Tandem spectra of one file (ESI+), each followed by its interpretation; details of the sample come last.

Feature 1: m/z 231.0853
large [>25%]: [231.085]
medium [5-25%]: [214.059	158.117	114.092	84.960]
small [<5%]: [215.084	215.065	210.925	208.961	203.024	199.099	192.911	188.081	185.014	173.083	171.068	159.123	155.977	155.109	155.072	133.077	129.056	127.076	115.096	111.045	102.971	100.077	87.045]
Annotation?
Best ion formula, uncertain: C9H12N4NaO2+. A better scan would help confirm this. tR 1.0 min.

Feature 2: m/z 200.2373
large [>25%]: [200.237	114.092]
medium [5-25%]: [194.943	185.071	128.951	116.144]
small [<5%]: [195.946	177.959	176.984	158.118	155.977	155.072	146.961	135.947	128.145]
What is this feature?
Best ion formula, uncertain: C13H30N+. tR 1.0 min.

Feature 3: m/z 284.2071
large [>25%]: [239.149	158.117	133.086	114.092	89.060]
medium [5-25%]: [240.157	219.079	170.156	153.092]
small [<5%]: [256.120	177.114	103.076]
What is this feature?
Best ion formula, uncertain: C12H30NO6+. A better scan would help confirm this. Estimated probability 0.80. tR 1.0 min.
Annotated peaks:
89.060 C4H9O2+
103.076 C5H11O2+
133.086 C6H13O3+
153.092 C9H13O2+
239.149 C10H23O6+

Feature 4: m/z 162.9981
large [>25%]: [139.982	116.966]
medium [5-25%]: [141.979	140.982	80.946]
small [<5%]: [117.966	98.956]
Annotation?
Reads as inorganic or metal-containing ion. Estimated probability 0.80. tR 1.0 min.

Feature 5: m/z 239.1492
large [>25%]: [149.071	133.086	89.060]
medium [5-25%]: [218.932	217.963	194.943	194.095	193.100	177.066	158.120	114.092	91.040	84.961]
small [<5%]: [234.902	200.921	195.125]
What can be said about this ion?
[M+H]+ of C10H22O6; best candidate, uncertain: pentaethylene glycol, OCCOCCOCCOCCOCCO. tR 1.0 min.

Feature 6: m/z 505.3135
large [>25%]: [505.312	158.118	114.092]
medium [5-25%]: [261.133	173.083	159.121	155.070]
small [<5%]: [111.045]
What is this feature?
Best ion formula, uncertain: C24H45N2O9+. Estimated probability 0.50. tR 1.0 min.
Annotated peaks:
111.045 C6H7O2+
114.092 C6H12NO+
158.118 C8H16NO2+
261.133 C12H21O6+
505.312 C24H45N2O9+ (precursor)

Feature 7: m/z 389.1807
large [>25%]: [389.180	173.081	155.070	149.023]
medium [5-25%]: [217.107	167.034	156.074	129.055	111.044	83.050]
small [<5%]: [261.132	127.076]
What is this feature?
[M+H]+ of C18H28O9; best candidate, uncertain: 1,4,7,14,17-pentaoxacyclotricosane-8,13,18,23-tetrone, O=C1CCCCC(=O)OCCOC(=O)CCCCC(=O)OCCOCCO1. Estimated probability 0.65. tR 1.0 min.
Structure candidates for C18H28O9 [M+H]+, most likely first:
0.65 1,4,7,14,17-pentaoxacyclotricosane-8,13,18,23-tetrone, O=C1CCCCC(=O)OCCOC(=O)CCCCC(=O)OCCOCCO1
0.35 none of these
Annotated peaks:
83.050 C5H7O+
111.044 C6H7O2+
127.076 C7H11O2+
129.055 C6H9O3+
149.023 C8H5O3+
167.034 C8H7O4+
217.107 C10H17O5+
261.132 C12H21O6+
389.180 C18H29O9+ (precursor)

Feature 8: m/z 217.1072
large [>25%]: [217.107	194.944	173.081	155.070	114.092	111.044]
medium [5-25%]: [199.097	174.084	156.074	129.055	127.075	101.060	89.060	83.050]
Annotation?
Best ion formula, uncertain: C10H17O5+. Likely class: Carboxylic acids and derivatives. Estimated probability 0.78. tR 1.0 min.
Annotated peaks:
83.050 C5H7O+
89.060 C4H9O2+
101.060 C5H9O2+
111.044 C6H7O2+
127.075 C7H11O2+
129.055 C6H9O3+
199.097 C10H15O4+
217.107 C10H17O5+ (precursor)

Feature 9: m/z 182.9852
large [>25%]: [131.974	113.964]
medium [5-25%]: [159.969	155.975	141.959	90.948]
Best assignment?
Reads as inorganic or metal-containing ion. Estimated probability 0.80. tR 1.0 min.

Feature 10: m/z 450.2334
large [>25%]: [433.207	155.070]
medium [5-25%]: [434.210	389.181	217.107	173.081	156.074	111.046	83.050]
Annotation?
[M+NH4]+ of C20H32O10, probably 1,4,7,14,17,20-hexaoxacyclohexacosane-8,13,21,26-tetrone, O=C1CCCCC(=O)OCCOCCOC(=O)CCCCC(=O)OCCOCCO1. Estimated probability 0.74. tR 1.1 min.
Structure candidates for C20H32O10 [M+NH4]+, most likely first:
0.74 1,4,7,14,17,20-hexaoxacyclohexacosane-8,13,21,26-tetrone, O=C1CCCCC(=O)OCCOCCOC(=O)CCCCC(=O)OCCOCCO1
0.26 none of these
Annotated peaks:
83.050 C5H7O+
111.046 C6H7O2+
217.107 C10H17O5+
389.181 C18H29O9+
433.207 C20H33O10+

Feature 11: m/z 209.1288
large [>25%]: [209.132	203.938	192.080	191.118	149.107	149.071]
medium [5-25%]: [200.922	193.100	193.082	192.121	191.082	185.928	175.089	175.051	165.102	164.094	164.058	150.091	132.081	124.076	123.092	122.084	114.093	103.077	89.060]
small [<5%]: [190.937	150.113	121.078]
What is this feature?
Neutral losses: H2O to 191.118, C2H4O2 to 149.107. Fragments with one fitting formula: 114.093 C6H12NO+, 103.077 C5H11O2+, 89.060 C4H9O2+. No confident formula. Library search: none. tR 1.1 min.

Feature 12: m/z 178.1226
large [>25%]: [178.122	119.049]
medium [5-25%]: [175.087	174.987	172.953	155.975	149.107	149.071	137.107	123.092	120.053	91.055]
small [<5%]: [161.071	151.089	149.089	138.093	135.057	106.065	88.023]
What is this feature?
Composition C11H16NO+; not identified further. tR 1.1 min.

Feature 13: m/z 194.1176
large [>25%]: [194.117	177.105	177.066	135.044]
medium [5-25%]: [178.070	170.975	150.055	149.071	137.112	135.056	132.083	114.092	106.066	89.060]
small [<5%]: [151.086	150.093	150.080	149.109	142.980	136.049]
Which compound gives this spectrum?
Composition C11H16NO2+; not identified further. Some main peaks are unassigned, so the spectrum may be mixed. tR 1.1 min.

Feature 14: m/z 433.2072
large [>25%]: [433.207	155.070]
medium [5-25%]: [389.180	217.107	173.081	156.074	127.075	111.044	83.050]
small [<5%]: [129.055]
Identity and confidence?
[M+H]+ of C20H32O10; best candidate, uncertain: 1,4,7,14,17,20-hexaoxacyclohexacosane-8,13,21,26-tetrone, O=C1CCCCC(=O)OCCOCCOC(=O)CCCCC(=O)OCCOCCO1. Likely class: Carboxylic acids and derivatives. Estimated probability 0.67. tR 1.1 min.
Structure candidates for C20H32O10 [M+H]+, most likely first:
0.67 1,4,7,14,17,20-hexaoxacyclohexacosane-8,13,21,26-tetrone, O=C1CCCCC(=O)OCCOCCOC(=O)CCCCC(=O)OCCOCCO1
0.33 none of these
Annotated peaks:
83.050 C5H7O+
111.044 C6H7O2+
127.075 C7H11O2+
129.055 C6H9O3+
217.107 C10H17O5+
389.180 C18H29O9+
433.207 C20H33O10+ (precursor)

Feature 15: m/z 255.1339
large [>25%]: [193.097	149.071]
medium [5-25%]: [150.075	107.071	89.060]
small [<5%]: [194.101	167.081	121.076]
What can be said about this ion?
Tentatively Cc1ccc(NC(=O)OCCOCCO)cc1N or a related isomer (C12H18N2O4, [M+H]+). Estimated probability 0.51. tR 1.1 min.
Structure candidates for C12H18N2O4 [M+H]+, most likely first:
0.39 Cc1ccc(NC(=O)OCCOCCO)cc1N
0.21 Cc1ccc(N)cc1NC(=O)OCCOCCO
0.15 Cc1c(N)cccc1NC(=O)OCCOCCO
0.25 none of these
Annotated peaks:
89.060 C4H9O2+
107.071 C4H11O3+
121.076 C7H9N2+
149.071 C8H9N2O+
167.081 C8H11N2O2+
193.097 C10H13N2O2+

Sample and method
Organism: Homo sapiens
MS platform: Q Exactive
Preparation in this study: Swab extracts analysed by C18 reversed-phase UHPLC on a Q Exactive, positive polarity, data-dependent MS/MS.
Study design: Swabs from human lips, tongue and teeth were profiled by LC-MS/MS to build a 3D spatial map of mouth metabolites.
Material: mouth swab
Method: C18 RP-UHPLC, Q Exactive, positive mode
Title: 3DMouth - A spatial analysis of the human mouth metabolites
Tags: Human, Swab, Mouth, Teeth
Repository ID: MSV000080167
